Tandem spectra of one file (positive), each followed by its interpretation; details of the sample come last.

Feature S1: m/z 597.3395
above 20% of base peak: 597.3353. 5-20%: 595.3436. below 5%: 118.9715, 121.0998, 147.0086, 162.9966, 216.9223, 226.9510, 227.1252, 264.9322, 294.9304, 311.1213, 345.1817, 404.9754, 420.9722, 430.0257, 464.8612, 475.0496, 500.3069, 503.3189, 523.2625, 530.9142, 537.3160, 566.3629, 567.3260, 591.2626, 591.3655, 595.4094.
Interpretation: Composition C30H54KO9+; not identified further. Another ion of the same compound would help confirm this. tR 14.4 min.

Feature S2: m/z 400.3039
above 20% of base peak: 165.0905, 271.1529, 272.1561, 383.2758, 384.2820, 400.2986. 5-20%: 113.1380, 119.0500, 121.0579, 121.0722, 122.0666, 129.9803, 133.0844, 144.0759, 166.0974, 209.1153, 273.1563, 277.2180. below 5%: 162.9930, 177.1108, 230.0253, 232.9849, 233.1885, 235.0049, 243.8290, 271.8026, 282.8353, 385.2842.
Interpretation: Tentatively Triton X-45(n=4), CC(C)(C)CC(C)(C)c1ccc(OCCOCCOCCOCCO)cc1 (C22H38O5, [M+NH4]+). tR 14.4 min.
Possible structures for C22H38O5 [M+NH4]+ (probability): Triton X-45(n=4), CC(C)(C)CC(C)(C)c1ccc(OCCOCCOCCOCCO)cc1 (62%) | CCCCCC(C)(C)c1ccc(OCCOCCOCCOCCO)cc1 (3%) | other (35%)
Assigned peaks: 383.2758: C22H39O5+ (loss of NH3) | 271.1529: C14H23O5+ (loss of C8H19N) | 209.1153: C12H17O3+ (loss of C10H25NO2) | 165.0905: C10H13O2+ | 119.0500: C8H7O+

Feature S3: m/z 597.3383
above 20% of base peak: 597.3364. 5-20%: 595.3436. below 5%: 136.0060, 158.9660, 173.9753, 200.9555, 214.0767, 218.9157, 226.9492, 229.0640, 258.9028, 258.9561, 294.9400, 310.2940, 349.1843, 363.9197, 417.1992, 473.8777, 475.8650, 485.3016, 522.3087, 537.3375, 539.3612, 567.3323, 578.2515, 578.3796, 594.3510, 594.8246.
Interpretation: Composition C30H54KO9+; not identified further. Another ion of the same compound would help confirm this. tR 14.4 min.

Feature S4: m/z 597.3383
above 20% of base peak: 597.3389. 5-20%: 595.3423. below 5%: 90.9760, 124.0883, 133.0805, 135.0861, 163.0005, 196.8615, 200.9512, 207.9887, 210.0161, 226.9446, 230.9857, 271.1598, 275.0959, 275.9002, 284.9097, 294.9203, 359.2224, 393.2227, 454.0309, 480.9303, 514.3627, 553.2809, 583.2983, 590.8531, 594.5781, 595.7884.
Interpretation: Composition C30H54KO9+; not identified further. Another ion of the same compound would help confirm this. tR 14.4 min.

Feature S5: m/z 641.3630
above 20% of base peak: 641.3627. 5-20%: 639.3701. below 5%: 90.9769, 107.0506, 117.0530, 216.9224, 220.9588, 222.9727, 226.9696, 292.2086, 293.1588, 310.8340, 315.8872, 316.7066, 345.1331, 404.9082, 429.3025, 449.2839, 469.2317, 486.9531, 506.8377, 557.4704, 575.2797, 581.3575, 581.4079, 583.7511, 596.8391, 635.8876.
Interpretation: Composition C32H58KO10+; not identified further. Another ion of the same compound would help confirm this. tR 14.4 min.

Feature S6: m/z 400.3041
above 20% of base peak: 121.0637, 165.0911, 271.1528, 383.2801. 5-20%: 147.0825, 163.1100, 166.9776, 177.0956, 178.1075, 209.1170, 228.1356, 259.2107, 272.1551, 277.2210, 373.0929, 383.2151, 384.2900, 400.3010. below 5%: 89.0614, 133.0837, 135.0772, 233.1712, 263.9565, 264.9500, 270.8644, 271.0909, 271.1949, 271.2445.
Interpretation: Tentatively Triton X-45(n=4), CC(C)(C)CC(C)(C)c1ccc(OCCOCCOCCOCCO)cc1 (C22H38O5, [M+NH4]+). tR 14.4 min.
Possible structures for C22H38O5 [M+NH4]+ (probability): Triton X-45(n=4), CC(C)(C)CC(C)(C)c1ccc(OCCOCCOCCOCCO)cc1 (68%) | other (32%)
Assigned peaks: 400.3010: C22H42NO5+ precursor | 383.2801: C22H39O5+ (loss of NH3) | 271.1528: C14H23O5+ (loss of C8H19N) | 209.1170: C12H17O3+ (loss of C10H25NO2) | 178.1075: C7H16NO4+ | 165.0911: C10H13O2+ | 163.1100: C11H15O+ | 121.0637: C8H9O+

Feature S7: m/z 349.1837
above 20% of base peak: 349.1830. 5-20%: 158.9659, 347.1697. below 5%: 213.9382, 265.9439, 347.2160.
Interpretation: Composition C14H30NaO8+; not identified further. Another ion of the same compound would help confirm this. tR 14.4 min.

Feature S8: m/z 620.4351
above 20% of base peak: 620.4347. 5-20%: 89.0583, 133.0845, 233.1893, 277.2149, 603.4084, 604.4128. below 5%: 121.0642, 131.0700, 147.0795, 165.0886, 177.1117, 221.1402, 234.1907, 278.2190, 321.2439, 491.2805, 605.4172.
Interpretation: Tentatively Igepal CA, CC(C)(C)CC(C)(C)c1ccc(OCCOCCOCCOCCOCCOCCOCCOCCOCCO)cc1 (C32H58O10, [M+NH4]+). Likely class: Benzene and substituted derivatives. tR 14.5 min.
Possible structures for C32H58O10 [M+NH4]+ (probability): Igepal CA, CC(C)(C)CC(C)(C)c1ccc(OCCOCCOCCOCCOCCOCCOCCOCCOCCO)cc1 (60%) | CCCCCCCCc1ccc(OCCOCCOCCOCCOCCOCCOCCOCCOCCO)cc1 (13%) | other (27%)
Assigned peaks: 620.4347: C32H62NO10+ precursor | 603.4084: C32H59O10+ (loss of NH3) | 491.2805: C24H43O10+ (loss of C8H19N) | 277.2149: C18H29O2+ | 233.1893: C16H25O+ | 177.1117: C8H17O4+ | 147.0795: C10H11O+ | 133.0845: C6H13O3+ | 131.0700: C6H11O3+ | 121.0642: C8H9O+ | 89.0583: C4H9O2+

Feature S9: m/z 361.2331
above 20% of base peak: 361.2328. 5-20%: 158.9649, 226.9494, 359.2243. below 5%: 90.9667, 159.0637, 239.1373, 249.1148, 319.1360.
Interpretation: Ion formula probably C20H34NaO4+. This scan alone may not settle the call. tR 14.5 min.

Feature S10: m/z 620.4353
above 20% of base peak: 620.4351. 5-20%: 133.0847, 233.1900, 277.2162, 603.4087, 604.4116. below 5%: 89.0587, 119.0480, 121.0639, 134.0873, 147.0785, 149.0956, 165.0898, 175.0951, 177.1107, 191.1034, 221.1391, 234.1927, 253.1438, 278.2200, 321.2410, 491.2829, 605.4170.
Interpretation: Tentatively Igepal CA, CC(C)(C)CC(C)(C)c1ccc(OCCOCCOCCOCCOCCOCCOCCOCCOCCO)cc1 (C32H58O10, [M+NH4]+). tR 14.5 min.
Possible structures for C32H58O10 [M+NH4]+ (probability): Igepal CA, CC(C)(C)CC(C)(C)c1ccc(OCCOCCOCCOCCOCCOCCOCCOCCOCCO)cc1 (60%) | CCCCCCCCc1ccc(OCCOCCOCCOCCOCCOCCOCCOCCOCCO)cc1 (13%) | other (27%)
Assigned peaks: 620.4351: C32H62NO10+ precursor | 603.4087: C32H59O10+ (loss of NH3) | 491.2829: C24H43O10+ (loss of C8H19N) | 321.2410: C20H33O3+ | 277.2162: C18H29O2+ | 233.1900: C16H25O+ | 221.1391: C10H21O5+ | 177.1107: C8H17O4+ | 165.0898: C10H13O2+ | 147.0785: C10H11O+ | 133.0847: C6H13O3+ | 121.0639: C8H9O+ | 89.0587: C4H9O2+

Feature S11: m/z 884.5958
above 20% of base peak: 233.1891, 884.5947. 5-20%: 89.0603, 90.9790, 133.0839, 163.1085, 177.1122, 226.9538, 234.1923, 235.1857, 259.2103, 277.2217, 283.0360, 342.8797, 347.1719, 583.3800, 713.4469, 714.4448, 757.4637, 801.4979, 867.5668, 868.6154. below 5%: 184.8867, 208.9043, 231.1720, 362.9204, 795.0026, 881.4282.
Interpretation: Neutral losses: NH3 to 867.5668. Low-mass fragments fit 89.0603 C4H9O2+. Often a marker: 89.0603 (polyethylene glycol unit); isomers are possible. No formula scored well. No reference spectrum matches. tR 14.5 min.

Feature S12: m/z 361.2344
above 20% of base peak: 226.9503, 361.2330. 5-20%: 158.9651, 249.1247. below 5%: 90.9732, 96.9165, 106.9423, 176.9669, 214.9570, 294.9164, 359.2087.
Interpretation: Ion formula probably C20H34NaO4+. This scan alone may not settle the call. tR 14.5 min.

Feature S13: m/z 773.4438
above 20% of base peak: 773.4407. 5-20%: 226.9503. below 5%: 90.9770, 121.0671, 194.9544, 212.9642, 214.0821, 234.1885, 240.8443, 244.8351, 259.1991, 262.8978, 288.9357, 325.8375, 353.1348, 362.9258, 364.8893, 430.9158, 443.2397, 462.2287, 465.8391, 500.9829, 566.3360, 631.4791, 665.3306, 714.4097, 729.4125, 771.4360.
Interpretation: Ion formula probably C41H66NaO12+. This scan alone may not settle the call. tR 14.5 min.

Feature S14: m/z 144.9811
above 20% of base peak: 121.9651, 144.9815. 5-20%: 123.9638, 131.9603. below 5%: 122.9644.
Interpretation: Likely inorganic or metal-containing ion. tR 14.5 min.

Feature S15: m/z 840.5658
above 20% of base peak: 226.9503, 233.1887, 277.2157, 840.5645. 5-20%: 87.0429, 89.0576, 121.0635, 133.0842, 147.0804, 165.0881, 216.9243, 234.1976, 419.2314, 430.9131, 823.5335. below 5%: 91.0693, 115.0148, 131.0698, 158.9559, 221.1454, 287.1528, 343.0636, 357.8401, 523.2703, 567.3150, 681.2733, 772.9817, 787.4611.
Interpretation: C42H82NO15+; most likely C42H78O15 as [M+NH4]+. No structure assigned. This scan alone may not settle the call. tR 14.5 min.
Possible structures for C42H78O15 [M+NH4]+ (probability): Triton X-100.14, CC(C)(C)CC(C)(C)c1ccc(OCCOCCOCCOCCOCCOCCOCCOCCOCCOCCOCCOCCOCCOCCO)cc1 (30%) | CCCCCCCCc1ccc(OCCOCCOCCOCCOCCOCCOCCOCCOCCOCCOCCOCCOCCOCCO)cc1 (9%) | other (61%)
Assigned peaks: 840.5645: C42H82NO15+ precursor | 823.5335: C42H79O15+ (loss of NH3) | 523.2703: C24H43O12+ | 419.2314: C31H31O+ | 343.0636: C14H15O10+ | 277.2157: C18H29O2+ | 233.1887: C16H25O+ | 147.0804: C10H11O+ | 133.0842: C6H13O3+ | 131.0698: C6H11O3+ | 121.0635: C8H9O+ | 87.0429: C4H7O2+

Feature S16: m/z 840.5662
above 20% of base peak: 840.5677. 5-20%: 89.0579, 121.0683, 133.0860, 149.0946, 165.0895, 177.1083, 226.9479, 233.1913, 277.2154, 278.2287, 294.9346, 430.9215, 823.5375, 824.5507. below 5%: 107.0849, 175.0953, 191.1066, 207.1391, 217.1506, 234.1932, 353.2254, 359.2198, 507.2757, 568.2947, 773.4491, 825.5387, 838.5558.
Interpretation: Composition C42H82NO15+; not identified further. This scan alone may not settle the call. tR 14.6 min.
Assigned peaks: 840.5677: C42H82NO15+ precursor | 823.5375: C42H79O15+ (loss of NH3) | 568.2947: C25H46NO13+ | 507.2757: C24H43O11+ | 359.2198: C22H31O4+ | 353.2254: C27H29+ | 277.2154: C18H29O2+ | 233.1913: C16H25O+ | 207.1391: C13H19O2+ | 191.1066: C12H15O2+ | 175.0953: C8H15O4+ | 165.0895: C10H13O2+ | 149.0946: C10H13O+ | 133.0860: C6H13O3+ | 107.0849: C8H11+ | 89.0579: C4H9O2+

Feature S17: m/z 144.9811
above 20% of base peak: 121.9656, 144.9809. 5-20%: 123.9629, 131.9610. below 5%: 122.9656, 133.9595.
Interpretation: Likely inorganic or metal-containing ion. tR 14.6 min.

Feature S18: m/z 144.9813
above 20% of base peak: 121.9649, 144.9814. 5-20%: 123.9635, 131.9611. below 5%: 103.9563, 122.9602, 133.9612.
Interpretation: Likely inorganic or metal-containing ion. tR 14.6 min.

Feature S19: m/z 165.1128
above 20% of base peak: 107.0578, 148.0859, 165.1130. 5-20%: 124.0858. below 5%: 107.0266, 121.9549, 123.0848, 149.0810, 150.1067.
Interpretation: Composition C8H13N4+; not identified further. This scan alone may not settle the call. tR 14.6 min.
Assigned peaks: 165.1130: C8H13N4+ precursor | 149.0810: C7H9N4+ (loss of CH4) | 148.0859: C8H10N3+ (loss of NH3) | 124.0858: C6H10N3+ (loss of C2H3N)

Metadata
Organism: Citrus sinensis
Instrument: maXis 4G
Study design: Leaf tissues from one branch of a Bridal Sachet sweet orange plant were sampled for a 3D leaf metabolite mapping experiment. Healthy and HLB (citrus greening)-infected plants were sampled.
Extract: ethanol (100%)
Material: leaf
Project: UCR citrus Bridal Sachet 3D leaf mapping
Tags: citrus, orange, HLB, greening, leaf
MassIVE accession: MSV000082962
